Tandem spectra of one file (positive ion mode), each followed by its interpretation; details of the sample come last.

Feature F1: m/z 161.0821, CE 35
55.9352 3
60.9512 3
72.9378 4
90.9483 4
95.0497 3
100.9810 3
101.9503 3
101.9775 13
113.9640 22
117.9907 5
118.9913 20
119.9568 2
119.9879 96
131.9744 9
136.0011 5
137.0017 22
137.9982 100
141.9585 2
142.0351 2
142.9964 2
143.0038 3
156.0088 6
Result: The ion is C8H9N4+. This ion alone may not settle the call. Some main peaks are unassigned, so the spectrum may be mixed. Eluted at 31 s.

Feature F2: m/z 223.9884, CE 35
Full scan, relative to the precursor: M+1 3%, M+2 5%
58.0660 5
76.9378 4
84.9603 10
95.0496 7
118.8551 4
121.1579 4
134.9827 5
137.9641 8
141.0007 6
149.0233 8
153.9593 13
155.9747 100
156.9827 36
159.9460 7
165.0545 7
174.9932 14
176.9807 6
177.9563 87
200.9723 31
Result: Reads as inorganic or metal-containing ion. Eluted at 33 s.

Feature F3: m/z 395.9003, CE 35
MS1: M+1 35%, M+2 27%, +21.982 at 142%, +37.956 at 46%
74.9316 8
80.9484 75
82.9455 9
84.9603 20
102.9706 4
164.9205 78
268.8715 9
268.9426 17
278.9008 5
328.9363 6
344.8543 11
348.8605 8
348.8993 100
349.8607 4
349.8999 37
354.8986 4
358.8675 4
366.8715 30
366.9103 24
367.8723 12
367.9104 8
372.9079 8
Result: Reads as inorganic or metal-containing ion. Eluted at 39 s.

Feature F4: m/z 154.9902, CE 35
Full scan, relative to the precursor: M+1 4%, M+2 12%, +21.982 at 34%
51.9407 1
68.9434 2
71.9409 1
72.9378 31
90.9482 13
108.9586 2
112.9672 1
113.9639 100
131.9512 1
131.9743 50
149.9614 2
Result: Reads as inorganic or metal-containing ion. Eluted at 32 s.

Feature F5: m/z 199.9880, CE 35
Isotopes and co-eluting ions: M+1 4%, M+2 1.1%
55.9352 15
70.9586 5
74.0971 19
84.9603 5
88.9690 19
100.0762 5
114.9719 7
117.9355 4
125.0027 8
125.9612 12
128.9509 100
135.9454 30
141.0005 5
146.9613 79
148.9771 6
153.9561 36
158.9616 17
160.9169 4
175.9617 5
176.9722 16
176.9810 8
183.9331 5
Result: Reads as inorganic or metal-containing ion. Eluted at 33 s.

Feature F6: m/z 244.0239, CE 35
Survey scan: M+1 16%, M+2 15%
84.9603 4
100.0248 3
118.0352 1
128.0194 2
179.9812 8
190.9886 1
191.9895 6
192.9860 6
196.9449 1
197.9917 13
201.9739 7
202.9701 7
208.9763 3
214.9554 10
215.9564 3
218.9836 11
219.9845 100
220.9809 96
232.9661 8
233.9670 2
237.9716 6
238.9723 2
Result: Reads as inorganic or metal-containing ion. Eluted at 35 s.

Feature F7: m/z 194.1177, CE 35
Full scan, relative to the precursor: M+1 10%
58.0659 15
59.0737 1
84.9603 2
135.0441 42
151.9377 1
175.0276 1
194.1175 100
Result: Tentatively (4-carboxyphenyl)methyl-trimethylazanium, C[N+](C)(C)Cc1ccc(C(=O)O)cc1 (C11H16NO2, [M]+). Eluted at 33 s.
Ranked candidates for C11H16NO2 [M]+: 58% (4-carboxyphenyl)methyl-trimethylazanium, C[N+](C)(C)Cc1ccc(C(=O)O)cc1 | 6% (3-carboxyphenyl)methyl-trimethylazanium, C[N+](C)(C)Cc1cccc(C(=O)O)c1 | 36% other
Annotated peaks: 58.0659 = C3H8N+ | 135.0441 = C8H7O2+ | 194.1175 = precursor

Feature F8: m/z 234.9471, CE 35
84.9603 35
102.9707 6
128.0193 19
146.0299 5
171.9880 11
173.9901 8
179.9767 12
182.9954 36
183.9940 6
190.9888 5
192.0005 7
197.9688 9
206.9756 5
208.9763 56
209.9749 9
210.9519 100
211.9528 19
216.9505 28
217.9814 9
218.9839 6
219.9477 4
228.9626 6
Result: Reads as inorganic or metal-containing ion. The spectrum may be mixed. Eluted at 35 s.

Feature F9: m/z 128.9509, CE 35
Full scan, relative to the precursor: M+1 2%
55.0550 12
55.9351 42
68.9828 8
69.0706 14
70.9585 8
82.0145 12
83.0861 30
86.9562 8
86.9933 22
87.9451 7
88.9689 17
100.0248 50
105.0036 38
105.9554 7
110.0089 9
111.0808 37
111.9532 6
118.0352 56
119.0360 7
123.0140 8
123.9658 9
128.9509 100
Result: Probably not a sample metabolite as such: iron adduct ion, FeC2H3NO2+. A better scan would help confirm this. Eluted at 35 s.

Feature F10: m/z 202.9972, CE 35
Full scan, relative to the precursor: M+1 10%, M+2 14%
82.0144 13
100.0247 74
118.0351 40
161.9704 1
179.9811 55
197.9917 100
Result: Probably not a sample metabolite as such: magnesium adduct ion, MgC4H7N2O4S+. Eluted at 35 s.

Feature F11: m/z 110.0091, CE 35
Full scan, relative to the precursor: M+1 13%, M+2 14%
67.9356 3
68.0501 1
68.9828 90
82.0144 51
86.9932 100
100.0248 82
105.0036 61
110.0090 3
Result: Probably not a sample metabolite as such: magnesium adduct ion, MgC3H4NO2+. Eluted at 31 s.

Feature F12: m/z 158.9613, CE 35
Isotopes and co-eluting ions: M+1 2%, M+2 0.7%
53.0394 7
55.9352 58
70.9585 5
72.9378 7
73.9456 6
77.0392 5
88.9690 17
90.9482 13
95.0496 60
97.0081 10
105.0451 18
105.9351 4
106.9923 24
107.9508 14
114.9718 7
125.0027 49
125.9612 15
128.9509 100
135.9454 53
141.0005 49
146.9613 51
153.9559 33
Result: Reads as inorganic or metal-containing ion. Eluted at 32 s.

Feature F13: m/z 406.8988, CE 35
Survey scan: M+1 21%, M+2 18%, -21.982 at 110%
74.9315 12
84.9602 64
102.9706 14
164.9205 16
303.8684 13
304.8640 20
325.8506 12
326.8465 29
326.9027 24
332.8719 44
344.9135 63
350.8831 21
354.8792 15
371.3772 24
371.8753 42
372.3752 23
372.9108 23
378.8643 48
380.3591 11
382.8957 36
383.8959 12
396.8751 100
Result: Reads as inorganic or metal-containing ion. Eluted at 38 s.

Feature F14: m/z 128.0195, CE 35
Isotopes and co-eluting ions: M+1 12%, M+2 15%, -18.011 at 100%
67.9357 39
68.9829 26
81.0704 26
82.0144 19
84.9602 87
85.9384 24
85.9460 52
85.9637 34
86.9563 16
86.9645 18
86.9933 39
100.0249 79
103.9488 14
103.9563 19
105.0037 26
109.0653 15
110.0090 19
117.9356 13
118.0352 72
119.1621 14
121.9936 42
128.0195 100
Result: Neutral losses: H2O to 110.0090, CO to 100.0249, CH2O2 to 82.0144. No confident formula. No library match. Eluted at 31 s.

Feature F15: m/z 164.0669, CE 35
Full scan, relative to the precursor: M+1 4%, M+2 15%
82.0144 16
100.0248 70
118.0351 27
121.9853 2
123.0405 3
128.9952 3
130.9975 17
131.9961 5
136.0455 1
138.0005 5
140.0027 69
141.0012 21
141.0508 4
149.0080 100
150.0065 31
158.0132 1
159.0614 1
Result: Probably not a sample metabolite as such: magnesium adduct ion, MgC6H10N3O+. Eluted at 35 s.

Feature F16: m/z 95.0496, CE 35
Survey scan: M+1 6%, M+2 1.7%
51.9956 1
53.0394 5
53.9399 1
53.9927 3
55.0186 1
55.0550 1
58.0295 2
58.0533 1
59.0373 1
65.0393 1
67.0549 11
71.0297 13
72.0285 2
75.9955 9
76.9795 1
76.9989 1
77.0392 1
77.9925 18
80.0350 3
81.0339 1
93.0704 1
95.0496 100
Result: The ion is C6H7O+. May be an in-source fragment. Eluted at 33 s.

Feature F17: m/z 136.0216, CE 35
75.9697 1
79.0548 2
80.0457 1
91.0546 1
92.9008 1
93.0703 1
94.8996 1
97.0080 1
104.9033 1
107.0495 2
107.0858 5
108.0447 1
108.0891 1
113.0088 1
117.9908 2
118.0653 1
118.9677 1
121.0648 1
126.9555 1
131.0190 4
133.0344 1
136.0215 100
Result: Ion formula probably C7H6NS+. This spectrum alone may not be enough to confirm it. The spectrum may be mixed. Eluted at 35 s.

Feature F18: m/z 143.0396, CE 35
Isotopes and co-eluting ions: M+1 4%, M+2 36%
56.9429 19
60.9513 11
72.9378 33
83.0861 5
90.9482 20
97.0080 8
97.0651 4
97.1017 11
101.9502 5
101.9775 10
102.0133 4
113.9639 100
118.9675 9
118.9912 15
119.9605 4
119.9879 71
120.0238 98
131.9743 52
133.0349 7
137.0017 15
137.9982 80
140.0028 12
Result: No confident formula. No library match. Eluted at 34 s.

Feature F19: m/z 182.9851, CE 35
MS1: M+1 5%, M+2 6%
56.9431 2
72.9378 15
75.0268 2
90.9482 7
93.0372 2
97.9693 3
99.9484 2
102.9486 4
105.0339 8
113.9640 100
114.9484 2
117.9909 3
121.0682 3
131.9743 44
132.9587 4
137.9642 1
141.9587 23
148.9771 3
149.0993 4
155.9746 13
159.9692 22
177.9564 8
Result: Reads as inorganic or metal-containing ion. Eluted at 34 s.

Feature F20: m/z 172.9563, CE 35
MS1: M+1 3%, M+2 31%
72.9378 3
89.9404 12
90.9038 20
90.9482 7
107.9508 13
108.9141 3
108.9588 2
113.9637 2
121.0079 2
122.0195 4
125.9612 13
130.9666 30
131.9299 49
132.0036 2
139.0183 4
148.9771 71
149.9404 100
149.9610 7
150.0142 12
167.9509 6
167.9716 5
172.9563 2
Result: Reads as inorganic or metal-containing ion. Eluted at 34 s.

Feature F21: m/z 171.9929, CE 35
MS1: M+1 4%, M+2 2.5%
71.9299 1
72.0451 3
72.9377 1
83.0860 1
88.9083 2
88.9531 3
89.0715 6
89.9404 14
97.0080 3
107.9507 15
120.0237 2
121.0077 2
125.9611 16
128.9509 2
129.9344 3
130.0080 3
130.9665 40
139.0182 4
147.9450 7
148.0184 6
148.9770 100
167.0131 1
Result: Reads as inorganic or metal-containing ion. Eluted at 34 s.

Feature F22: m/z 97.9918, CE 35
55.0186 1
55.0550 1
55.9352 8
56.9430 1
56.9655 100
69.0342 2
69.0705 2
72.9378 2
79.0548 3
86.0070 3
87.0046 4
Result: Reads as inorganic or metal-containing ion. The spectrum may be mixed. Eluted at 34 s.

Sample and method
MS platform: Thermo Q Exactive HF hybrid Orbitrap
Run type: pooled QC
Sample metadata: material: Phytoplankton
Data set: Kīlauea lava fuels phytoplankton bloom in the North Pacific Ocean - study of particulate metabolites
